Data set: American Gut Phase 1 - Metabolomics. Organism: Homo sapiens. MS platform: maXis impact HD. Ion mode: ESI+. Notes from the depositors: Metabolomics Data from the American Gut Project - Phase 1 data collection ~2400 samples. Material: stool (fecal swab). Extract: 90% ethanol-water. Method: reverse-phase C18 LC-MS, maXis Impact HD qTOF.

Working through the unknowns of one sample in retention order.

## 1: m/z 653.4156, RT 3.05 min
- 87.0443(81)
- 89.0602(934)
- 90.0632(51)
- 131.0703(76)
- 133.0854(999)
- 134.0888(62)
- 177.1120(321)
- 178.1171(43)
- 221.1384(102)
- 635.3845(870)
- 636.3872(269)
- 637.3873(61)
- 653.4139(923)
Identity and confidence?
Small ions: 131.0703 C6H11O3+, 89.0602 C4H9O2+, 87.0443 C4H7O2+. No confident formula. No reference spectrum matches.

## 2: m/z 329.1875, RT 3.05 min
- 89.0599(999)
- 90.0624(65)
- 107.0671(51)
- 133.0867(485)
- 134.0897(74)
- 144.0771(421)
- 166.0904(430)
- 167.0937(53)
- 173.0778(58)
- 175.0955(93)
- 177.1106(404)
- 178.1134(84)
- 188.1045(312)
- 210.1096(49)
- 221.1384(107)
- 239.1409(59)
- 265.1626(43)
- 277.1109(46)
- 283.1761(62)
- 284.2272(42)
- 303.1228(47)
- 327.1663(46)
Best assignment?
Small ions: 89.0599 C4H9O2+. Ranked ion formulas (unconfirmed): C17H30O4P+ (53% of fragment height). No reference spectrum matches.

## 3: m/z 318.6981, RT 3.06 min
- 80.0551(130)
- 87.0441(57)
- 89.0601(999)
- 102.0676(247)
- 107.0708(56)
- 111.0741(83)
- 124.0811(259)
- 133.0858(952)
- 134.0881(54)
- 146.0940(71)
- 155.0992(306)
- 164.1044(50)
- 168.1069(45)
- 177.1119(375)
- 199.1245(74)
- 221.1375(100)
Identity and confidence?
Small ions: 107.0708 C4H11O3+, 89.0601 C4H9O2+, 87.0441 C4H7O2+. No confident formula. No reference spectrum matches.

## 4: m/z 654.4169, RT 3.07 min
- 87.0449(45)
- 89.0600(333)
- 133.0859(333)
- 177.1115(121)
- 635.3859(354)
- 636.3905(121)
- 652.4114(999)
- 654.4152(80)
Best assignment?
Small ions: 89.0600 C4H9O2+. No confident formula. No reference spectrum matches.

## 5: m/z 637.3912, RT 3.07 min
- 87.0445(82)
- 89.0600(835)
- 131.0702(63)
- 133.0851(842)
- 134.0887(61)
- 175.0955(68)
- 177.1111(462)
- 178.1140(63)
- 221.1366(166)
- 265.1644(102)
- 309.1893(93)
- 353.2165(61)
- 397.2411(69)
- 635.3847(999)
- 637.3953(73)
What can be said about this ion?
Small ions: 89.0600 C4H9O2+, 87.0445 C4H7O2+. No confident formula. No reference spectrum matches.

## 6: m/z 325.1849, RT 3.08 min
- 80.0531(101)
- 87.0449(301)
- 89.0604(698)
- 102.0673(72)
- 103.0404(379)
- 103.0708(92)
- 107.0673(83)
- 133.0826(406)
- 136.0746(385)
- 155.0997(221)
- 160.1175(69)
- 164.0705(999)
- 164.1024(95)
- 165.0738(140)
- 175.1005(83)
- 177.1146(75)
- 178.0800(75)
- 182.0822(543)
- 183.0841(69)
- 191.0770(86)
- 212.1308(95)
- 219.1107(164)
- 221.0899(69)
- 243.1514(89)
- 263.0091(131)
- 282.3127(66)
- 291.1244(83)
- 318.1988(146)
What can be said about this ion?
Best ion formula, uncertain: C14H29O8+. This scan alone may not settle the call. Some main peaks are unassigned, so the spectrum may be mixed.

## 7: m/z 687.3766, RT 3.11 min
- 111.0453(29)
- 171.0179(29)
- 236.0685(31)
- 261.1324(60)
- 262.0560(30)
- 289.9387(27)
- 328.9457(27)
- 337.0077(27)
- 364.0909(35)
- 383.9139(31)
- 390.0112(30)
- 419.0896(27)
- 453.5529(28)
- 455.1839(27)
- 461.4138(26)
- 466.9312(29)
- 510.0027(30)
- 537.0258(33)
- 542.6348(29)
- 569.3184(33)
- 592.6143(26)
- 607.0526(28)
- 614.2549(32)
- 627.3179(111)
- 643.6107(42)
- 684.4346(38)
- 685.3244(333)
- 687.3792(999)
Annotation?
Best ion formula, uncertain: C29H60NaO16+. Another ion of the same compound would help confirm this.

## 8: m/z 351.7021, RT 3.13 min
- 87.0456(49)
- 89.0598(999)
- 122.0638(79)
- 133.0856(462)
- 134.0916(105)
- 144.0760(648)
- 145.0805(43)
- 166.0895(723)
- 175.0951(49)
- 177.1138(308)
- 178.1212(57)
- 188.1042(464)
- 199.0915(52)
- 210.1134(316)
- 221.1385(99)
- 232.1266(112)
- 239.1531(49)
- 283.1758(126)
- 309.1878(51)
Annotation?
Small ions: 144.0760 C5H10N3O2+, 89.0598 C4H9O2+. No confident formula. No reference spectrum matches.
